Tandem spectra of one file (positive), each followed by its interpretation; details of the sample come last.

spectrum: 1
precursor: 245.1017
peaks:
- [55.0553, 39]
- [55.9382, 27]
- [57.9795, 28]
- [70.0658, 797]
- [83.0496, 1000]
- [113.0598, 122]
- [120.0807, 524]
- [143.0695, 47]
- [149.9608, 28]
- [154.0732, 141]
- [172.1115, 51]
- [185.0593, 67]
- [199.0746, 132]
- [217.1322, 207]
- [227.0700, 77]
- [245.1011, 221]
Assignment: Precursor loses C5H8O4 to 113.0598, C6H10O5 to 83.0496. Fragments with one fitting formula: 120.0807 C8H10N+, 113.0598 C6H9O2+, 83.0496 C5H7O+, 70.0658 C4H8N+. Formula candidates: C12H13N4O2+ 0.23. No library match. Retention time: 16.3 min.

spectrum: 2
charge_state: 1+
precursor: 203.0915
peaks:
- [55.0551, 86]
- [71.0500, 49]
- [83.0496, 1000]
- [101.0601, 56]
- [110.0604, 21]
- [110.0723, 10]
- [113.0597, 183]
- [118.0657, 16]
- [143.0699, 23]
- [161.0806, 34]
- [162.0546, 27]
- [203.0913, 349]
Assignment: Likely formula C9H14O5 ([M+H]+, ion C9H15O5+). Likely class: Carboxylic acids and derivatives. Estimated probability 0.74. Retention time: 16.3 min.
Candidates, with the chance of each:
- 0.14 CC(=O)OCC12COC(C)(OC1)OC2 as [M+H]+
- 0.14 [3-(acetyloxymethyl)oxetan-3-yl]methyl acetate, CC(=O)OCC1(COC(C)=O)COC1 as [M+H]+
- 0.10 CC(=O)OCC(CO)(CO)COC(C)=O as [M+H-H2O]+
- 0.62 something else
Fragment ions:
- 203.0913 = C9H15O5+ (precursor)
- 113.0597 = C6H9O2+
- 101.0601 = C5H9O2+
- 83.0496 = C5H7O+
- 71.0500 = C4H7O+
- 55.0551 = C4H7+

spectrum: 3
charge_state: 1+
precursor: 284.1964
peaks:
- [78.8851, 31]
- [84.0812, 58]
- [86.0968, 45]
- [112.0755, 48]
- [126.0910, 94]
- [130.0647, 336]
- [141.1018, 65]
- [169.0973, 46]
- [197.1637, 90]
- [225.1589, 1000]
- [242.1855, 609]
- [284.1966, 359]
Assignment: The ion is C14H26N3O3+. A better scan would help confirm this. Estimated probability 0.97. Retention time: 16.3 min.
Candidates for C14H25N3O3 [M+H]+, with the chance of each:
- 0.12 CC(=O)NCCCCC1NC(=O)C(CC(C)C)NC1=O (in silico)
- 0.88 something else
Fragment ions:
- 284.1966 = C14H26N3O3+ (precursor)
- 242.1855 = C12H24N3O2+
- 225.1589 = C12H21N2O2+
- 197.1637 = C11H21N2O+
- 169.0973 = C8H13N2O2+
- 141.1018 = C7H13N2O+
- 130.0647 = C9H8N+
- 126.0910 = C7H12NO+
- 112.0755 = C6H10NO+
- 86.0968 = C5H12N+
- 84.0812 = C5H10N+

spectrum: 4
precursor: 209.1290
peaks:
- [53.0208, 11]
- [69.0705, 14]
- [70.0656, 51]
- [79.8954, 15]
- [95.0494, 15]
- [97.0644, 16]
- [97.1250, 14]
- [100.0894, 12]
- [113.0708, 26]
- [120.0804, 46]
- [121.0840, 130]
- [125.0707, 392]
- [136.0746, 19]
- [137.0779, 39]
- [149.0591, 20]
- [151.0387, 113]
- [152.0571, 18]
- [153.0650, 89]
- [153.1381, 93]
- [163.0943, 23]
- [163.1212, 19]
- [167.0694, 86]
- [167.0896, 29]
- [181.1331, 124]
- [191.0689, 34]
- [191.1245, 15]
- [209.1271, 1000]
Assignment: Best ion formula, uncertain: C11H17N2O2+. Estimated probability 0.69. Retention time: 16.4 min.
Fragment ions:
- 209.1271 = C11H17N2O2+ (precursor)
- 181.1331 = C10H17N2O+
- 153.1381 = C9H17N2+
- 153.0650 = C7H9N2O2+
- 149.0591 = C9H9O2+
- 136.0746 = C8H10NO+
- 125.0707 = C6H9N2O+
- 120.0804 = C8H10N+
- 113.0708 = C5H9N2O+
- 97.0644 = C6H9O+
- 70.0656 = C4H8N+

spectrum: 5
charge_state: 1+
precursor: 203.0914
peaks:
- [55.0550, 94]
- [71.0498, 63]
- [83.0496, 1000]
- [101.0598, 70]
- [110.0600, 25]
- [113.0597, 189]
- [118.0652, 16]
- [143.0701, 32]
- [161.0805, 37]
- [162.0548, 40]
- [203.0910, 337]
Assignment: Likely formula C9H14O5 ([M+H]+, ion C9H15O5+). Likely class: Carboxylic acids and derivatives. Estimated probability 0.74. Retention time: 16.4 min.
Candidates, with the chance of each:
- 0.14 CC(=O)OCC12COC(C)(OC1)OC2 as [M+H]+
- 0.14 [3-(acetyloxymethyl)oxetan-3-yl]methyl acetate, CC(=O)OCC1(COC(C)=O)COC1 as [M+H]+
- 0.10 CC(=O)OCC(CO)(CO)COC(C)=O as [M+H-H2O]+
- 0.62 something else
Fragment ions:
- 203.0910 = C9H15O5+ (precursor)
- 113.0597 = C6H9O2+
- 101.0598 = C5H9O2+
- 83.0496 = C5H7O+
- 71.0498 = C4H7O+
- 55.0550 = C4H7+

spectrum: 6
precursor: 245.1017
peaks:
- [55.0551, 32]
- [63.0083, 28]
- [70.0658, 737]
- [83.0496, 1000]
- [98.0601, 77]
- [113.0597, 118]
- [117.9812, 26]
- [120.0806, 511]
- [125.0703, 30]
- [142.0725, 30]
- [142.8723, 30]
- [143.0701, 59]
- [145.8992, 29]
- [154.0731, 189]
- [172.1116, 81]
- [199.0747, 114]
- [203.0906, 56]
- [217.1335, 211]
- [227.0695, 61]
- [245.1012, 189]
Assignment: Precursor loses C5H8O4 to 113.0597, C6H10O5 to 83.0496. Fragments with one fitting formula: 120.0806 C8H10N+, 98.0601 C5H8NO+, 83.0496 C5H7O+, 70.0658 C4H8N+. No confident formula. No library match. Retention time: 16.4 min.

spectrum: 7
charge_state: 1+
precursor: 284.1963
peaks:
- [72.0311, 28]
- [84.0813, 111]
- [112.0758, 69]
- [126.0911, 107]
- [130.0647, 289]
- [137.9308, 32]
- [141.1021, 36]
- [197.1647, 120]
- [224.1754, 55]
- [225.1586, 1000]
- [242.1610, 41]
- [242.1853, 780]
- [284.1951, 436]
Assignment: Likely formula C14H25N3O3 ([M+H]+, ion C14H26N3O3+). Estimated probability 0.72. Retention time: 16.4 min.
Candidates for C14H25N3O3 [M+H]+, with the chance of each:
- 0.13 CC(=O)NCCCCC1NC(=O)C(CC(C)C)NC1=O (in silico)
- 0.87 something else
Fragment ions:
- 284.1951 = C14H26N3O3+ (precursor)
- 242.1853 = C12H24N3O2+
- 225.1586 = C12H21N2O2+
- 224.1754 = C12H22N3O+
- 197.1647 = C11H21N2O+
- 130.0647 = C9H8N+
- 126.0911 = C7H12NO+
- 112.0758 = C6H10NO+
- 84.0813 = C5H10N+

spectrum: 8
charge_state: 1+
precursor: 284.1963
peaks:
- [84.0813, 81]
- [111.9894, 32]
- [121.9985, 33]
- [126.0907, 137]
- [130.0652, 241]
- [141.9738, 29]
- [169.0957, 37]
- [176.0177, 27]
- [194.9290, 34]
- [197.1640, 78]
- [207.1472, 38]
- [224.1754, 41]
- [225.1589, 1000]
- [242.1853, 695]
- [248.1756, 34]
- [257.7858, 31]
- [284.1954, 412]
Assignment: Likely formula C14H25N3O3 ([M+H]+, ion C14H26N3O3+). Estimated probability 0.71. Retention time: 16.4 min.
Candidates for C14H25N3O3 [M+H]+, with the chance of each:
- 0.13 CC(=O)NCCCCC1NC(=O)C(CC(C)C)NC1=O (in silico)
- 0.87 something else
Fragment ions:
- 284.1954 = C14H26N3O3+ (precursor)
- 242.1853 = C12H24N3O2+
- 225.1589 = C12H21N2O2+
- 224.1754 = C12H22N3O+
- 197.1640 = C11H21N2O+
- 130.0652 = C9H8N+
- 126.0907 = C7H12NO+
- 84.0813 = C5H10N+

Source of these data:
Species: Streptomyces coelicolor
MS platform: Diones UltiMate 3000
Preparation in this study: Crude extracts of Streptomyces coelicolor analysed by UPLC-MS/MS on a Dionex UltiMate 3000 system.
Title: Streptomyces data August 2019
Tags: Streptomyces
Repository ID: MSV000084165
